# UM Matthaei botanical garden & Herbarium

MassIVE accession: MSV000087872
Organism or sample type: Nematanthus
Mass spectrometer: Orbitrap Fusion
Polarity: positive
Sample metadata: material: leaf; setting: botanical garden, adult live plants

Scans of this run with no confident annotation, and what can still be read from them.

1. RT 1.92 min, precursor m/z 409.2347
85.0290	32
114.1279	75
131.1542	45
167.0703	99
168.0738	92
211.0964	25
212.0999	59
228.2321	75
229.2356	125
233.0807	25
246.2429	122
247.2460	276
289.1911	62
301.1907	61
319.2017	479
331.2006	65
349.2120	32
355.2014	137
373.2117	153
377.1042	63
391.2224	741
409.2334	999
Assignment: Fragments with one fitting formula: 131.1542 C7H19N2+, 114.1279 C7H16N+.

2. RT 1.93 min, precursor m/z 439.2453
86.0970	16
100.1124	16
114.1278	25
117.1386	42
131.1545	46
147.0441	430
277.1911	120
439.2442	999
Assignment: Losses from the precursor: C6H10O5 to 277.1911. Fragments with one fitting formula: 131.1545 C7H19N2+, 117.1386 C6H17N2+, 114.1278 C7H16N+. Tentative formulas, best first: C23H31N6O3+ 0.11; C22H35N2O7+ 0.10.

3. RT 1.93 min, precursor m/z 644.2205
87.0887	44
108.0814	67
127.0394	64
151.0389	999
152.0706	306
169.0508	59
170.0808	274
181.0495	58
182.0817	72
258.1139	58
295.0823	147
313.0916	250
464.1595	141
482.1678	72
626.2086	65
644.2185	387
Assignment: Fragments with one fitting formula: 169.0508 C9H5N4+, 152.0706 C8H10NO2+, 127.0394 C6H7O3+, 108.0814 C7H10N+.

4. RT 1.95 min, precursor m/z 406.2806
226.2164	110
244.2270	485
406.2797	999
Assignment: Ion C20H40NO7+, likely [M+H]+ of C20H39NO7; structure open.
Candidates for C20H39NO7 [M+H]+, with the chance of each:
  CCCCCCCCCCCC(=O)NCCOC1OC(CO)C(O)C(O)C1O (20%)
  CCCCCCCCCCCCNC(=O)COC1OC(CO)C(O)C(O)C1O (3%)
  something else (77%)
Fragment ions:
  226.2164 = C14H28NO+
  244.2270 = C14H30NO2+
  406.2797 = C20H40NO7+ (precursor)

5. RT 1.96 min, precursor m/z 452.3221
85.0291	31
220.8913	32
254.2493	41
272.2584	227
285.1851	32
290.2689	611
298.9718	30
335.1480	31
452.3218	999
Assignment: Ion C22H46NO8+, likely [M+H]+ of C22H45NO8; structure open.
Fragment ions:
  85.0291 = C4H5O2+
  272.2584 = C16H34NO2+
  290.2689 = C16H36NO3+
  452.3218 = C22H46NO8+ (precursor)

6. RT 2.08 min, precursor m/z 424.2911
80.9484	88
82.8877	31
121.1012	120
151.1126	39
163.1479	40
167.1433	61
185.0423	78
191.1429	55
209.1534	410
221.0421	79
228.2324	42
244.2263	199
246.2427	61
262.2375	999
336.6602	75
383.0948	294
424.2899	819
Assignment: Losses from the precursor: C6H10O5 to 262.2375, C6H12O6 to 244.2263. Fragments with one fitting formula: 167.1433 C11H19O+, 121.1012 C9H13+. Tentative formulas, best first: C20H42NO8+ 0.49.

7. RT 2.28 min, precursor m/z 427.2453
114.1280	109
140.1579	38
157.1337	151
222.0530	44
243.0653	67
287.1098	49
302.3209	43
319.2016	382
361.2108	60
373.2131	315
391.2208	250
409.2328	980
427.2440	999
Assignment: Losses from the precursor: 3 H2O to 373.2131. Fragments with one fitting formula: 157.1337 C8H17N2O+, 114.1280 C7H16N+. Tentative formulas, best first: C21H35N2O7+ 0.32.

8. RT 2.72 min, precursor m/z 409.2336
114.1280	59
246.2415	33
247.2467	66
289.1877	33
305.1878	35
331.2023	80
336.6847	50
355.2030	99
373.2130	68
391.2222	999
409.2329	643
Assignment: Ion C21H33N2O6+, likely [M+H]+ of C21H32N2O6; structure open.
Candidates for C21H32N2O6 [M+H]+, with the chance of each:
  O=C1OCC(c2ccccc2)N1CCCCCCN1CC(O)C(O)C(O)C1CO (12%)
  something else (88%)
Fragment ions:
  114.1280 = C7H16N+
  331.2023 = C19H27N2O3+ loss of C2H6O3
  355.2030 = C21H27N2O3+ loss of 3 H2O
  373.2130 = C21H29N2O4+ loss of 2 H2O
  391.2222 = C21H31N2O5+ loss of H2O
  409.2329 = C21H33N2O6+ (precursor)

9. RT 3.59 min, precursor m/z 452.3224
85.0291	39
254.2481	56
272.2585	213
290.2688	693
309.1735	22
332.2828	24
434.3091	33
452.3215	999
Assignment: Ion C22H46NO8+, likely [M+H]+ of C22H45NO8; structure open.
Fragment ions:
  85.0291 = C4H5O2+
  254.2481 = C16H32NO+
  272.2585 = C16H34NO2+
  290.2688 = C16H36NO3+
  452.3215 = C22H46NO8+ (precursor)

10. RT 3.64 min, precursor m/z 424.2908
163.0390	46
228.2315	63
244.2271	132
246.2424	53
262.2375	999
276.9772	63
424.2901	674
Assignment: Ion C20H42NO8+, likely [M+H]+ of C20H41NO8; structure open.
Fragment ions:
  163.0390 = C9H7O3+
  228.2315 = C14H30NO+
  244.2271 = C14H30NO2+
  246.2424 = C14H32NO2+
  262.2375 = C14H32NO3+
  424.2901 = C20H42NO8+ (precursor)

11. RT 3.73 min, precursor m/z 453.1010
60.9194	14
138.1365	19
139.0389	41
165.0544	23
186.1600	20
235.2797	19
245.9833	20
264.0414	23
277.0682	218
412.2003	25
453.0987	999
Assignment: Tentative composition C18H22NaO12+. This scan alone may not settle the call.
Fragment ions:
  139.0389 = C7H7O3+
  165.0544 = C9H9O3+
  277.0682 = C12H14NaO6+
  453.0987 = C18H22NaO12+ (precursor)

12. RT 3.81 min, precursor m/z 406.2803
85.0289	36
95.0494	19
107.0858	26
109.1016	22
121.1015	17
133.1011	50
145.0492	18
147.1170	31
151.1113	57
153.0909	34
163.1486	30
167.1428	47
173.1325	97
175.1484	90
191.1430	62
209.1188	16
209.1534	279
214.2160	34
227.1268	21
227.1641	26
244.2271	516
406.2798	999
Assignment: Tentative composition C20H40NO7+.
Candidates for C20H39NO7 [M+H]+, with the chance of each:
  CCCCCCCCCCCCNC(=O)COC1OC(CO)C(O)C(O)C1O (14%)
  CCCCCCCCCCCC(=O)NCCOC1OC(CO)C(O)C(O)C1O (9%)
  something else (77%)
Fragment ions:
  85.0289 = C4H5O2+
  107.0858 = C8H11+
  109.1016 = C8H13+
  133.1011 = C10H13+
  147.1170 = C11H15+
  151.1113 = C10H15O+
  153.0909 = C9H13O2+
  163.1486 = C12H19+
  167.1428 = C11H19O+
  173.1325 = C13H17+
  175.1484 = C13H19+
  191.1430 = C13H19O+
  209.1534 = C13H21O2+
  214.2160 = C13H28NO+
  227.1641 = C13H23O3+
  244.2271 = C14H30NO2+
  406.2798 = C20H40NO7+ (precursor)

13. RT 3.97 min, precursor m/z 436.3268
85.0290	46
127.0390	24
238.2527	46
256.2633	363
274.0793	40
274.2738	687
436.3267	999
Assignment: A weak lead: HexSPB 16:0;O2, C22H45NO7, [M+H]+.
Fragment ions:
  85.0290 = C4H5O2+
  238.2527 = C16H32N+
  256.2633 = C16H34NO+
  274.2738 = C16H36NO2+
  436.3267 = C22H46NO7+ (precursor)

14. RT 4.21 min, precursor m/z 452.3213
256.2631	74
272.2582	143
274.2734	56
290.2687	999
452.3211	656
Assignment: Ion C22H46NO8+, likely [M+H]+ of C22H45NO8; structure open.
Fragment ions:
  256.2631 = C16H34NO+
  272.2582 = C16H34NO2+
  274.2734 = C16H36NO2+
  290.2687 = C16H36NO3+
  452.3211 = C22H46NO8+ (precursor)

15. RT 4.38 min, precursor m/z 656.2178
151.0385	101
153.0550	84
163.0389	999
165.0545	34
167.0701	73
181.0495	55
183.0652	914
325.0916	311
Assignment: Ion C29H38NO16+, likely [M+NH4]+ of C29H34O16; structure open.
Fragment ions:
  151.0385 = C8H7O3+
  153.0550 = C8H9O3+
  163.0389 = C9H7O3+
  167.0701 = C9H11O3+
  181.0495 = C9H9O4+
  183.0652 = C9H11O4+
  325.0916 = C15H17O8+

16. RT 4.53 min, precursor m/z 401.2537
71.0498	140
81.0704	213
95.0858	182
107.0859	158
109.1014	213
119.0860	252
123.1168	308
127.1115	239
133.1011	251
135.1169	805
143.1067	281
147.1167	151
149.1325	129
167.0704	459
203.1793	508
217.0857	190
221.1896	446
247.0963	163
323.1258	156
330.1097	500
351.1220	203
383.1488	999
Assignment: Ion C21H37O7+, likely [M+H]+ of C21H36O7; structure open.
Fragment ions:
  71.0498 = C4H7O+
  81.0704 = C6H9+
  95.0858 = C7H11+
  107.0859 = C8H11+
  109.1014 = C8H13+
  119.0860 = C9H11+
  123.1168 = C9H15+
  127.1115 = C8H15O+
  133.1011 = C10H13+
  135.1169 = C10H15+
  143.1067 = C8H15O2+
  147.1167 = C11H15+
  149.1325 = C11H17+
  167.0704 = C9H11O3+
  203.1793 = C15H23+
  217.0857 = C13H13O3+
  221.1896 = C15H25O+

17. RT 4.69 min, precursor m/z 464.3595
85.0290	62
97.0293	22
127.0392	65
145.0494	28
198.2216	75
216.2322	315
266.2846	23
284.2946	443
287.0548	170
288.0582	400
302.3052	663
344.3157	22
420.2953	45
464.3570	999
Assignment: A weak lead: HexSPB 18:0;O2, C24H49NO7, [M+H]+.
Fragment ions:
  85.0290 = C4H5O2+
  127.0392 = C6H7O3+
  145.0494 = C6H9O4+
  198.2216 = C13H28N+
  216.2322 = C13H30NO+
  284.2946 = C18H38NO+
  302.3052 = C18H40NO2+
  420.2953 = C21H42NO7+ loss of C3H8
  464.3570 = C24H50NO7+ (precursor)

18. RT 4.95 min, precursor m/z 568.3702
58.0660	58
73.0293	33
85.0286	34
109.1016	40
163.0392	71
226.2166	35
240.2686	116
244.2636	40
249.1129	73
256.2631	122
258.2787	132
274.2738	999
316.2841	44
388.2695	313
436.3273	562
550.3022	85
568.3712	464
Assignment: Losses from the precursor: C5H8O4 to 436.3273. Tentative formulas, best first: C27H54NO11+ 0.68. Assuming C27H54NO11+: fragment formulas: 436.3273 C22H46NO7+, 388.2695 C20H38NO6+, 316.2841 C18H38NO3+, 274.2738 C16H36NO2+, 258.2787 C16H36NO+, 256.2631 C16H34NO+, 249.1129 C14H17O4+, 244.2636 C15H34NO+, 240.2686 C16H34N+, 163.0392 C9H7O3+.

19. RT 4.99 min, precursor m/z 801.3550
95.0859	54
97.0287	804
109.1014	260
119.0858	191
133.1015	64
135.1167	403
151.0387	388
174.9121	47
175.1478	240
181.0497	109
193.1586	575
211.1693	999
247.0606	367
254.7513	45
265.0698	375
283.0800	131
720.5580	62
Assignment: Tentative composition C38H57O18+.
Fragment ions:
  95.0859 = C7H11+
  97.0287 = C5H5O2+
  109.1014 = C8H13+
  119.0858 = C9H11+
  133.1015 = C10H13+
  135.1167 = C10H15+
  151.0387 = C8H7O3+
  175.1478 = C13H19+
  181.0497 = C9H9O4+
  193.1586 = C13H21O+
  211.1693 = C13H23O2+
  247.0606 = C13H11O5+
  265.0698 = C13H13O6+

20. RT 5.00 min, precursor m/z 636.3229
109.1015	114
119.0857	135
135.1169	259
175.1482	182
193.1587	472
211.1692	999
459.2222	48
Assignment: Tentative formulas, best first: C29H50NO14+ 0.88. Top candidate: [M+NH4]+ of C29H46O14. Assuming C29H50NO14+: fragment formulas: 459.2222 C22H35O10+, 211.1692 C13H23O2+, 193.1587 C13H21O+, 175.1482 C13H19+, 135.1169 C10H15+, 119.0857 C9H11+, 109.1015 C8H13+.

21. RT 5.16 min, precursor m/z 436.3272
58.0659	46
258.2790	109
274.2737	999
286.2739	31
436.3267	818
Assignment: Ion C22H46NO7+, likely [M+H]+ of C22H45NO7; structure open.
Fragment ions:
  58.0659 = C3H8N+
  258.2790 = C16H36NO+
  274.2737 = C16H36NO2+
  436.3267 = C22H46NO7+ (precursor)

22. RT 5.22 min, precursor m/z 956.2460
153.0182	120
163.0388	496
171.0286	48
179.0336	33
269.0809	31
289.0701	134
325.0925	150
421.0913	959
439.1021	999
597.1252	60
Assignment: Tentative composition C44H46NO23+.
Fragment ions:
  153.0182 = C7H5O4+
  163.0388 = C9H7O3+
  171.0286 = C7H7O5+
  289.0701 = C15H13O6+
  325.0925 = C15H17O8+
  421.0913 = C23H17O8+
  439.1021 = C23H19O9+
  597.1252 = C29H25O14+
